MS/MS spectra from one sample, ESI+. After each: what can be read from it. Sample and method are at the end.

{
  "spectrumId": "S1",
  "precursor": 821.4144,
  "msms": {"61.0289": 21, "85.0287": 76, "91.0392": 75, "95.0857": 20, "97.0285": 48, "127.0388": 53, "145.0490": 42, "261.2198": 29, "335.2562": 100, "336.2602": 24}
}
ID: Low-mass fragments fit 97.0285 C5H5O2+, 95.0857 C7H11+, 91.0392 C3H7O3+, 85.0287 C4H5O2+, 61.0289 C2H5O2+. Retention 13.8 min.

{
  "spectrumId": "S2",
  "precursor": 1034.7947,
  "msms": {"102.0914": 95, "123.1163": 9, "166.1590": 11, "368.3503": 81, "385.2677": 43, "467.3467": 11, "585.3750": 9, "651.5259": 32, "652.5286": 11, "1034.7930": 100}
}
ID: Low-mass fragments fit 166.1590 C11H20N+. Retention 13.8 min.

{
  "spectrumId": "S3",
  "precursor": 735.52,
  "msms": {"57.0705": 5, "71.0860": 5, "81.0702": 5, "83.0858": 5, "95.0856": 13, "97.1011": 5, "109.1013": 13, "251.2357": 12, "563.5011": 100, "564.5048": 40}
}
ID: Low-mass fragments fit 109.1013 C8H13+, 97.1011 C7H13+, 95.0856 C7H11+, 81.0702 C6H9+, 71.0860 C5H11+, 57.0705 C4H9+. Retention 13.8 min.

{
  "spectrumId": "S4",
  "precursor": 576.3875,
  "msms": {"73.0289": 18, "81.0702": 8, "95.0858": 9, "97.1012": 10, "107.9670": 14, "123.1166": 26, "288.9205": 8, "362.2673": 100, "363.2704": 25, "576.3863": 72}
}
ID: Low-mass fragments fit 123.1166 C9H15+, 97.1012 C7H13+, 95.0858 C7H11+, 81.0702 C6H9+, 73.0289 C3H5O2+. Retention 14.0 min.

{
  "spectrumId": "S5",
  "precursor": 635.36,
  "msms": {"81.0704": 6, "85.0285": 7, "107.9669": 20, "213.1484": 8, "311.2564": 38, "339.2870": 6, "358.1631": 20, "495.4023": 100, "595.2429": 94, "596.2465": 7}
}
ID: Low-mass fragments fit 85.0285 C4H5O2+, 81.0704 C6H9+. Retention 14.0 min.

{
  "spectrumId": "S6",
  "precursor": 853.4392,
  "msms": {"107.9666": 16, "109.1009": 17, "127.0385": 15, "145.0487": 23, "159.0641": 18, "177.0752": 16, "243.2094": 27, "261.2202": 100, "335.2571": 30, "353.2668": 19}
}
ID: Low-mass fragments fit 109.1009 C8H13+. Retention 14.0 min.

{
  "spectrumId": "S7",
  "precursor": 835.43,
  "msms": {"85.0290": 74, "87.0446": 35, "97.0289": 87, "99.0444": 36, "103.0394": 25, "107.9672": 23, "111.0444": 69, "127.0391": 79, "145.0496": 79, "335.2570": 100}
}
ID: Low-mass fragments fit 111.0444 C6H7O2+, 103.0394 C4H7O3+, 99.0444 C5H7O2+, 97.0289 C5H5O2+, 87.0446 C4H7O2+, 85.0290 C4H5O2+. Retention 14.0 min.

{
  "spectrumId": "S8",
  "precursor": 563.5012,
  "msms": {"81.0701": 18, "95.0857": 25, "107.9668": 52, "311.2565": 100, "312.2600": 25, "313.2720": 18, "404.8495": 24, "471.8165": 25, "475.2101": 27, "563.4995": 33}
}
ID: Low-mass fragments fit 95.0857 C7H11+, 81.0701 C6H9+. Retention 14.1 min.

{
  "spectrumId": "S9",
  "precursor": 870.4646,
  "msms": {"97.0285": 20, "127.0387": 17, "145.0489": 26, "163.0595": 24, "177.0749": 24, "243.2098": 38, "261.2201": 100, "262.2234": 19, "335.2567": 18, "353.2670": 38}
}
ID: Low-mass fragments fit 97.0285 C5H5O2+. Retention 14.2 min.

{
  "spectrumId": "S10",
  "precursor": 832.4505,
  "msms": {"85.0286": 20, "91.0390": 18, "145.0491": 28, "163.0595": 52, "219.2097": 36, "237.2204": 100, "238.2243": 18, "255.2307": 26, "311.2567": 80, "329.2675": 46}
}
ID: Low-mass fragments fit 91.0390 C3H7O3+, 85.0286 C4H5O2+. Retention 14.3 min.

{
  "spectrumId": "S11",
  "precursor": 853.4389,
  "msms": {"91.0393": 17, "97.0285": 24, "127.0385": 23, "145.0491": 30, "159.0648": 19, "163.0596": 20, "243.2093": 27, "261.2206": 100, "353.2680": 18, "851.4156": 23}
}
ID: Low-mass fragments fit 97.0285 C5H5O2+, 91.0393 C3H7O3+. Retention 14.3 min.

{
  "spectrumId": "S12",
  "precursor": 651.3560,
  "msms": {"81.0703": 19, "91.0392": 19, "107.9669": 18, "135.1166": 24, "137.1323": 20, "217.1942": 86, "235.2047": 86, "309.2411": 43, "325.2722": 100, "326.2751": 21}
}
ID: Low-mass fragments fit 137.1323 C10H17+, 135.1166 C10H15+, 91.0392 C3H7O3+, 81.0703 C6H9+. Retention 14.3 min.

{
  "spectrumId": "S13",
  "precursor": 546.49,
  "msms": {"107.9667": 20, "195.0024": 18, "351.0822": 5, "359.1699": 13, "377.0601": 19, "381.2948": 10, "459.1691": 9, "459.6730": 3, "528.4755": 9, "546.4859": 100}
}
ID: Unassigned. Retention 14.7 min.

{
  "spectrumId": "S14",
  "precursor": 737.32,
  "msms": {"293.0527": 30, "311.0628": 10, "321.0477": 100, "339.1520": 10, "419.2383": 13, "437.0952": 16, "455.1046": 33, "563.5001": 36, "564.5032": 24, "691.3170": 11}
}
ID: Unknown. Retention 14.9 min.

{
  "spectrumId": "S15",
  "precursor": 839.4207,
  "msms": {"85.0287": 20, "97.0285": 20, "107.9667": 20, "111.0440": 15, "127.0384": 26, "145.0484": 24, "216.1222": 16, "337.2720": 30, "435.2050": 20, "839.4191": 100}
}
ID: Low-mass fragments fit 97.0285 C5H5O2+, 85.0287 C4H5O2+. Retention 15.0 min.

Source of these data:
Sample origin: Nostoc punctiforme
Mass spectrometer: Q Exactive
Preparation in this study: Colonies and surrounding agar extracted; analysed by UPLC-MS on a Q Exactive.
Strain: ATCC 29133 (PCC 73102)
Extract: colony and surrounding agar
Genotype: wild type
Study: Nostoc punctiforme ATCC 29133
